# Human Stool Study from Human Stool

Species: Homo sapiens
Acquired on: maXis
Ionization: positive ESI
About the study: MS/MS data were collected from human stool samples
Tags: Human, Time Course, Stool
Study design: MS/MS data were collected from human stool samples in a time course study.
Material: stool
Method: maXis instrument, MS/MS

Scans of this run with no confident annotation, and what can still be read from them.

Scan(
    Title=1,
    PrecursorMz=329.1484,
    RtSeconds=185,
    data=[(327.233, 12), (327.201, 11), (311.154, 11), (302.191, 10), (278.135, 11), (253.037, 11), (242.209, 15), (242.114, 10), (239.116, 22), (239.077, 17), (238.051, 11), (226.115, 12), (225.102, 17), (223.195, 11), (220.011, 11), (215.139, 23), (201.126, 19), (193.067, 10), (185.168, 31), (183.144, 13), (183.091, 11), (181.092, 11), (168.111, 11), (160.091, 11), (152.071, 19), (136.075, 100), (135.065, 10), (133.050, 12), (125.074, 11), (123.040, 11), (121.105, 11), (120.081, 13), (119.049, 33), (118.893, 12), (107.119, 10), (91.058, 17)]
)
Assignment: Tentative composition C18H21N2O4+.

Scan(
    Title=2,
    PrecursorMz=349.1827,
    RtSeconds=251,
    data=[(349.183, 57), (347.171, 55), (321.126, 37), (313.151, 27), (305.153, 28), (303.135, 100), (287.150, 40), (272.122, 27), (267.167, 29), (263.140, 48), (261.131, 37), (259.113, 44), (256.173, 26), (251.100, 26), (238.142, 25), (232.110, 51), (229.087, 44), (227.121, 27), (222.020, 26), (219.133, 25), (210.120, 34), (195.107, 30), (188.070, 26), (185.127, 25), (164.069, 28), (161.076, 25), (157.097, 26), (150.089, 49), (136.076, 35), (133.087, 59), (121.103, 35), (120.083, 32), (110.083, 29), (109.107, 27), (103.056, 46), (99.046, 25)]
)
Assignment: Fragments with one fitting formula: 121.103 C9H13+, 99.046 C5H7O2+. No formula scored well. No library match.

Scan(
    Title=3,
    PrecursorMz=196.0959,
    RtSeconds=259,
    data=[(196.098, 16, "C10H14NO3+ (precursor)"), (191.151, 6), (172.075, 6), (168.926, 8), (165.112, 6), (165.050, 9), (161.068, 8), (158.080, 7, "C7H12NO3+"), (158.020, 7), (152.090, 8), (150.091, 6, "C9H12NO+"), (147.029, 8), (147.012, 9), (140.907, 6), (138.073, 9), (137.081, 17), (136.943, 8), (136.075, 100, "C8H10NO+"), (135.079, 8, "C9H11O+"), (135.051, 7), (134.065, 8), (124.074, 8, "C7H10NO+"), (123.064, 7), (122.056, 7), (121.066, 7, "C8H9O+"), (118.918, 7), (109.068, 6), (108.081, 45, "C7H10N+"), (107.086, 6, "C8H11+"), (107.049, 18, "C7H7O+"), (106.066, 6, "C7H8N+"), (99.054, 11), (97.990, 8), (94.066, 8, "C6H8N+"), (93.060, 9), (92.049, 8, "C6H6N+")]
)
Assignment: Likely formula C10H13NO3 ([M+H]+, ion C10H14NO3+). Confidence 0.78.

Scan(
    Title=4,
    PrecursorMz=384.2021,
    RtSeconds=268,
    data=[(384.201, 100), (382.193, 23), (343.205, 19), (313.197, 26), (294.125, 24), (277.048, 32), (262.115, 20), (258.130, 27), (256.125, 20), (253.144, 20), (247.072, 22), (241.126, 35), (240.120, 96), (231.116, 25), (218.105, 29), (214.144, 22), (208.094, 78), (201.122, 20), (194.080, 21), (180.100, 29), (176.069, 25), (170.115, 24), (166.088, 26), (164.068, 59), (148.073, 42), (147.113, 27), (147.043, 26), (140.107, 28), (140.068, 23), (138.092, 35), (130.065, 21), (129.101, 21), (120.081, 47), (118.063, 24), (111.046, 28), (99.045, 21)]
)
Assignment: Fragments with one fitting formula: 111.046 C6H7O2+. No formula scored well. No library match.

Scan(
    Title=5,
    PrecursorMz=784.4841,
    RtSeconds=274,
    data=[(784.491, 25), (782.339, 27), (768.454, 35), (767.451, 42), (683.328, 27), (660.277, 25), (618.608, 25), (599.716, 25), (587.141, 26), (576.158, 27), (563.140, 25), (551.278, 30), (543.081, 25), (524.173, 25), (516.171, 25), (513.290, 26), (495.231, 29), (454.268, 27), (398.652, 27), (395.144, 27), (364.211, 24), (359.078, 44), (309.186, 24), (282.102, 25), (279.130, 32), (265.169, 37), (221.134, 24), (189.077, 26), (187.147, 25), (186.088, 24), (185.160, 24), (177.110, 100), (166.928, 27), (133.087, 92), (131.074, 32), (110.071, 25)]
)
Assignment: Tentative composition C34H74NO18+. This scan alone may not settle the call.

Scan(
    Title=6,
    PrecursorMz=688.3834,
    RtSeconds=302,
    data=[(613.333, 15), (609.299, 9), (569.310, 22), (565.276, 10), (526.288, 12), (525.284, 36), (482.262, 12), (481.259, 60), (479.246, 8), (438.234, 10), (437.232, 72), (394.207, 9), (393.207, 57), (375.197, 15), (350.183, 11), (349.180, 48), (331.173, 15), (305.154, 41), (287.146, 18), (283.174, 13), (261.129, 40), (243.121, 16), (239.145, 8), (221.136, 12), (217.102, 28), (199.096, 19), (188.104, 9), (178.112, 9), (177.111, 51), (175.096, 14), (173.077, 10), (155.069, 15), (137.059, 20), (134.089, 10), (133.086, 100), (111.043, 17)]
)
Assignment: Ranked ion formulas (unconfirmed): C41H54NO8+, score 0.10. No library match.

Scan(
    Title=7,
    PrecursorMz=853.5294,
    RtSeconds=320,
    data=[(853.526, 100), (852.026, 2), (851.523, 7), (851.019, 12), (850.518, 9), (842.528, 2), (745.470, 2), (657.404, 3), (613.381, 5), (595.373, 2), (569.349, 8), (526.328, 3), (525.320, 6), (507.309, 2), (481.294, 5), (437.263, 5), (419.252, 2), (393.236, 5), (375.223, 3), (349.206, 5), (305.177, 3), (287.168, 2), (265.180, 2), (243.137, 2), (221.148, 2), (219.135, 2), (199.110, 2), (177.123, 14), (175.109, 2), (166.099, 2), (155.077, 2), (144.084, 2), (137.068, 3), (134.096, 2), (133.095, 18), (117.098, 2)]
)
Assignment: Fragments with one fitting formula: 133.095 C5H13N2O2+. No formula scored well. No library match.

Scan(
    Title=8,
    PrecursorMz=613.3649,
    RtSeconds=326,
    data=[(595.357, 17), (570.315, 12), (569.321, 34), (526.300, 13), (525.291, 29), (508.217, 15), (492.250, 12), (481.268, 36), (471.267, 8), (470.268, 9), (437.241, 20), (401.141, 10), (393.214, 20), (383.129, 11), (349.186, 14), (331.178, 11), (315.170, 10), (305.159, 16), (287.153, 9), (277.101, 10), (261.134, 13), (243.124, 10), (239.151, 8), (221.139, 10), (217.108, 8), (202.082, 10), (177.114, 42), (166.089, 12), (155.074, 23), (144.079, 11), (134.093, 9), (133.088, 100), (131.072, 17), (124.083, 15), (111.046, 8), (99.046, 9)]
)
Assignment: Neutral losses: H2O to 595.357. Fragments with one fitting formula: 99.046 C5H7O2+. No formula scored well. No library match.

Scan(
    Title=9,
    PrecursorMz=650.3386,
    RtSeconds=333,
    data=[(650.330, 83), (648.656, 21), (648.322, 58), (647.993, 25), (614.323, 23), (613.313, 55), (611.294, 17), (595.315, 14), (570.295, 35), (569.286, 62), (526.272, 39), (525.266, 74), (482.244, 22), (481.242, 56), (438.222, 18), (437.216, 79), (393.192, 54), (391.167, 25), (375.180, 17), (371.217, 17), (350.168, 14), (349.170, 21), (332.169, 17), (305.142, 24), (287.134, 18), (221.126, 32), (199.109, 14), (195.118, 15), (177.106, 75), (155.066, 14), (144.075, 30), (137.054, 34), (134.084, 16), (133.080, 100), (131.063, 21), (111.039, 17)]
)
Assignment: Neutral losses: 2 H2O to 614.323. Fragments with one fitting formula: 144.075 C5H10N3O2+. No formula scored well. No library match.

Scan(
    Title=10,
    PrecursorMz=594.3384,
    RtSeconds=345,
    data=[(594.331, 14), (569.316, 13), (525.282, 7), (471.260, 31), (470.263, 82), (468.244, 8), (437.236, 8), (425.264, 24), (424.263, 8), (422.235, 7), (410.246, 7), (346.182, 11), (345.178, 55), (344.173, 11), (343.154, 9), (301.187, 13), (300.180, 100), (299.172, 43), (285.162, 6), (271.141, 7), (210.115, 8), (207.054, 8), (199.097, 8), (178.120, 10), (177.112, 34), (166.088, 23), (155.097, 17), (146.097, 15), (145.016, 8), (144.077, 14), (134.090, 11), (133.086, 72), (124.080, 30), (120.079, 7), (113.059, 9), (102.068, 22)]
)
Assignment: Tentative composition C33H45N4O6+. The selected precursor is its M+1 isotope peak. Confidence 0.58.

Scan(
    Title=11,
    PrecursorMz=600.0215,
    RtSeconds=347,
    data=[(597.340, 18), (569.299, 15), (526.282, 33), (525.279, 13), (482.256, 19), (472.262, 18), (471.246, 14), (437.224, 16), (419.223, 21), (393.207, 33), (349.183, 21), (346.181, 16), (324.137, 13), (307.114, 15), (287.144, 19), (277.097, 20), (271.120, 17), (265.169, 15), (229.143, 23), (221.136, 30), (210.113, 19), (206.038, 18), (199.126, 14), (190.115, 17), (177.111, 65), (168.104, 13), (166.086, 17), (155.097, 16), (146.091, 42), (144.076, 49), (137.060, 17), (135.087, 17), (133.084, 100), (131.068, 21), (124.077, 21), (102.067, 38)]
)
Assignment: Fragments with one fitting formula: 146.091 C5H12N3O2+, 124.077 C7H10NO+. No formula scored well. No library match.

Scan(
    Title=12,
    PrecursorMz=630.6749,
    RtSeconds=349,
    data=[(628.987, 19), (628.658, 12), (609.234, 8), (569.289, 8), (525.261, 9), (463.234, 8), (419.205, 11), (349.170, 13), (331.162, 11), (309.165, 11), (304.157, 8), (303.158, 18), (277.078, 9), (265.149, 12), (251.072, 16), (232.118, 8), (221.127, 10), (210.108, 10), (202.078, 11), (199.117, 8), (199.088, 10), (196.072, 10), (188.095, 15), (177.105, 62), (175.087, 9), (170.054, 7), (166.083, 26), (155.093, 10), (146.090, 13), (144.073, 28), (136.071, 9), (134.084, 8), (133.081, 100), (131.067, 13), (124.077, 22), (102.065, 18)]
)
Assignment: Fragments with one fitting formula: 170.054 C6H8N3O3+, 102.065 C3H8N3O+. No formula scored well. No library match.

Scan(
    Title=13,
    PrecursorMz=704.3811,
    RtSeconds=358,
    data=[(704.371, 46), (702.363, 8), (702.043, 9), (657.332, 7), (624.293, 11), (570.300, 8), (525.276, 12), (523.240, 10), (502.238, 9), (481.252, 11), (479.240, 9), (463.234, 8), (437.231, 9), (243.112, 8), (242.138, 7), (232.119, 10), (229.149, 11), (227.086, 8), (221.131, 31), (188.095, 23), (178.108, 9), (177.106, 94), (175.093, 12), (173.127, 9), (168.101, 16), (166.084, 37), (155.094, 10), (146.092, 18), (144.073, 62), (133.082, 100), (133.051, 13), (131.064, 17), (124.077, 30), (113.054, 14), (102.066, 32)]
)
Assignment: No formula scored well. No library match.

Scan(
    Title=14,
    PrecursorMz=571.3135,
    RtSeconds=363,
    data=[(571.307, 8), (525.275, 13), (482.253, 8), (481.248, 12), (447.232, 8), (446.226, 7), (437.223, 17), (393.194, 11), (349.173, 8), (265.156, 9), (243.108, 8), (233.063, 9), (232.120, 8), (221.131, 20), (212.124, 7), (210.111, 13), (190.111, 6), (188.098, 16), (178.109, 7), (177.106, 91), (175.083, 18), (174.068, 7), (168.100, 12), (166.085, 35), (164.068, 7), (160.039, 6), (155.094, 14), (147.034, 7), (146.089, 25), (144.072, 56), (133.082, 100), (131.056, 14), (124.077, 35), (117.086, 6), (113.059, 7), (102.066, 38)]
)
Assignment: Neutral losses: C2H6O to 525.275. Fragments with one fitting formula: 124.077 C7H10NO+. No formula scored well. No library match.

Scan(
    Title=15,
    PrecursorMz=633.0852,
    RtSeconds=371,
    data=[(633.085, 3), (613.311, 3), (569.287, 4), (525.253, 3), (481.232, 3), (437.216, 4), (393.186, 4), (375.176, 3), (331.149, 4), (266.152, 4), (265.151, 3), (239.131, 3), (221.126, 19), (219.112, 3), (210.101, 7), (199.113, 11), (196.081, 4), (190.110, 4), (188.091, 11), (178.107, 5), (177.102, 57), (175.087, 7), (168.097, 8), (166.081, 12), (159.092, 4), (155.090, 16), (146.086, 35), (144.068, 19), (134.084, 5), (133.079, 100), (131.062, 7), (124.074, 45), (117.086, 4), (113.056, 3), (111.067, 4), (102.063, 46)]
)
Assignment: No formula scored well. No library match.

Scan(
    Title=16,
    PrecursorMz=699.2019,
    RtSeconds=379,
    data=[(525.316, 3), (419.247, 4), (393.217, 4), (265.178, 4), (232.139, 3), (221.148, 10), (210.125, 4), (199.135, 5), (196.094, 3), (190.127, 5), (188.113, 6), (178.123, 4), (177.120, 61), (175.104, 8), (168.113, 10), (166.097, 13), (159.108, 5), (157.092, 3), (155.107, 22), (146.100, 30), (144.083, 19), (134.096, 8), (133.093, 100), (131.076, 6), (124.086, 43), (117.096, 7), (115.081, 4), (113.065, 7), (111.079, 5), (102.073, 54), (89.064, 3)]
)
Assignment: Ranked ion formulas (unconfirmed): C41H30F3N4O2S+, score 0.09. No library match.
